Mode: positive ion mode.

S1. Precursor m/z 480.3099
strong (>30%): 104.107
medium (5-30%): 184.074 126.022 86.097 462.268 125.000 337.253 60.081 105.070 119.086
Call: Tentatively the lipid LPC 15:1 (C23H46NO7P, [M+H]+). Retention time: 318 s.
Peak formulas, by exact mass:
60.081 C3H10N+
86.097 C5H12N+
104.107 C5H14NO+
105.070 C8H9+
119.086 C9H11+
125.000 C2H6O4P+
184.074 C5H15NO4P+

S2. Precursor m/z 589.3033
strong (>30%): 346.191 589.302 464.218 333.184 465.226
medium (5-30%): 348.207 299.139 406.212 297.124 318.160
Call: Ion C33H41N4O6+, likely [M+H]+ of C33H40N4O6; structure open. Likely class: Tetrapyrroles and derivatives. Retention time: 319 s.
Peak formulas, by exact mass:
297.124 C17H17N2O3+
299.139 C17H19N2O3+
318.160 C20H20N3O+
333.184 C21H23N3O+•
346.191 C22H24N3O+
348.207 C22H26N3O+
406.212 C24H28N3O3+
464.218 C26H30N3O5+
589.302 C33H41N4O6+ (precursor)
Ranked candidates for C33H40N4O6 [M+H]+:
0.10 CC=C1C(=CC2=NC(=Cc3[nH]c(CC4NC(=O)C(CC)=C4C)c(C)c3CCC(=O)O)C(CCC(=O)O)=C2C)NC(=O)C1C (in silico)
0.90 not listed

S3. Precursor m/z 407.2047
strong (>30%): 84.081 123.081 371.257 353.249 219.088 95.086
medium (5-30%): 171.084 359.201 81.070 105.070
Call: Ion C18H35N2O4S2+, likely [M+H]+ of C18H34N2O4S2; structure open. Likely class: Carboxylic acids and derivatives. Retention time: 319 s.
Peak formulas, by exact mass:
81.070 C6H9+
84.081 C5H10N+
95.086 C7H11+
105.070 C8H9+
123.081 C8H11O+
171.084 C9H15OS+
219.088 C10H19OS2+
359.201 C17H31N2O4S+ (loss of CH4S)

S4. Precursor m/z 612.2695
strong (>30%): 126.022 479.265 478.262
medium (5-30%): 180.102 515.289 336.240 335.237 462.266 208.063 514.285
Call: Best ion formula, uncertain: C26H47N2O10S2+. What was isolated is the M+1 isotope of that ion. Retention time: 320 s.

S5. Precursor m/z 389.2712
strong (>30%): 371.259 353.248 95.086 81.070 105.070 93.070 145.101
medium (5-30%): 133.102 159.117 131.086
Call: Fragments with one fitting formula: 159.117 C12H15+, 145.101 C11H13+, 133.102 C10H13+, 131.086 C10H11+, 105.070 C8H9+, 95.086 C7H11+, 93.070 C7H9+, 81.070 C6H9+. Retention time: 320 s.

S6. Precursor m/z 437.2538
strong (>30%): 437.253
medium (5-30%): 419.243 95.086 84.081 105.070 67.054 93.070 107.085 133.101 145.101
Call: Losses from the precursor: H2O to 419.243. Fragments with one fitting formula: 145.101 C11H13+, 133.101 C10H13+, 107.085 C8H11+, 105.070 C8H9+, 95.086 C7H11+, 93.070 C7H9+, 84.081 C5H10N+, 67.054 C5H7+. Possible markers: 84.081 (lysine or pipecolate immonium). Formula candidates: C25H33N4O3+, score 0.15. Retention time: 322 s.

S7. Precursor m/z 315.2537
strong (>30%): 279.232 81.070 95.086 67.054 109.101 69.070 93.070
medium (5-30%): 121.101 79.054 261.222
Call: Tentatively the lipid FA 18:1;O2 (C18H34O4, [M+H]+). Retention time: 323 s.
Peak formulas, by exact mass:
67.054 C5H7+
69.070 C5H9+
79.054 C6H7+
81.070 C6H9+
93.070 C7H9+
95.086 C7H11+
109.101 C8H13+
121.101 C9H13+
261.222 C18H29O+ (loss of 3 H2O)
279.232 C18H31O2+ (loss of 2 H2O)

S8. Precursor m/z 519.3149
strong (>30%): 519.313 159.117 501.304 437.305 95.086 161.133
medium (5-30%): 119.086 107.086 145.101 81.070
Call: Losses from the precursor: H2O to 501.304. Fragments with one fitting formula: 161.133 C12H17+, 159.117 C12H15+, 145.101 C11H13+, 119.086 C9H11+, 107.086 C8H11+, 95.086 C7H11+, 81.070 C6H9+. Retention time: 324 s.

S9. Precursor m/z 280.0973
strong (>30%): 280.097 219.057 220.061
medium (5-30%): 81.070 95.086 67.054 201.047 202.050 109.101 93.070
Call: Losses from the precursor: C6H6 to 202.050. Fragments with one fitting formula: 95.086 C7H11+, 93.070 C7H9+, 81.070 C6H9+, 67.054 C5H7+. Retention time: 325 s.

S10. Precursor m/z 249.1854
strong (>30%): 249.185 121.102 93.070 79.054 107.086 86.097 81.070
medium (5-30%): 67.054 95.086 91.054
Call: Fragments with one fitting formula: 121.102 C9H13+, 107.086 C8H11+, 95.086 C7H11+, 93.070 C7H9+, 91.054 C7H7+, 86.097 C5H12N+, 81.070 C6H9+, 79.054 C6H7+, 67.054 C5H7+. Possible markers: 91.054 (benzyl or tropylium), 86.097 (leucine or isoleucine immonium). Retention time: 327 s.

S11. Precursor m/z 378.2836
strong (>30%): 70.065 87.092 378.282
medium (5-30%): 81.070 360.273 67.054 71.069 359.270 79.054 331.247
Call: Best ion formula, uncertain: C22H37N2O3+. What was isolated is the M+1 isotope of that ion. Retention time: 327 s.

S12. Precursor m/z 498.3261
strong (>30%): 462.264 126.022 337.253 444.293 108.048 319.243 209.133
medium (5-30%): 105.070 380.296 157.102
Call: Best ion formula, uncertain: C27H48NO5S+. Retention time: 328 s.
Peak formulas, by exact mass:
105.070 C8H9+
108.048 C3H10NOS+
126.022 C2H8NO3S+
157.102 C12H13+
209.133 C16H17+
319.243 C24H31+
337.253 C24H33O+
380.296 C26H38NO+
444.293 C27H42NO2S+ (loss of 3 H2O)

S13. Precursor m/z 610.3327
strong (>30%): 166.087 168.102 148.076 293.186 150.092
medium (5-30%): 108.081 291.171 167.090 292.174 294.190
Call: Fragments with one fitting formula: 150.092 C9H12NO+, 108.081 C7H10N+. Formula candidates: C34H48N3O5S+, score 0.18. Retention time: 329 s.

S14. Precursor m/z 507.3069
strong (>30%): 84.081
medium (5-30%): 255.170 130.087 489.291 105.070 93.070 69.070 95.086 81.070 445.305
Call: Ion C27H43N2O7+, likely [M+H]+ of C27H42N2O7; structure open. Retention time: 331 s.
Peak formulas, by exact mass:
69.070 C5H9+
81.070 C6H9+
84.081 C5H10N+
93.070 C7H9+
95.086 C7H11+
105.070 C8H9+
130.087 C6H12NO2+
255.170 C13H23N2O3+

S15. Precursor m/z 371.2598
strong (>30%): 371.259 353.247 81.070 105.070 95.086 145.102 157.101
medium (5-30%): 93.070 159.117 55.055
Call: Fragments with one fitting formula: 159.117 C12H15+, 157.101 C12H13+, 145.102 C11H13+, 105.070 C8H9+, 95.086 C7H11+, 93.070 C7H9+, 81.070 C6H9+, 55.055 C4H7+. Retention time: 331 s.

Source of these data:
Species: Mus musculus
Mass spectrometer: Q Exactive
Strain: C57BL/6J
Material: feces
Method: Q Exactive
Dataset: Hyperglycemic Gut Antibiotic Resilience
Accession: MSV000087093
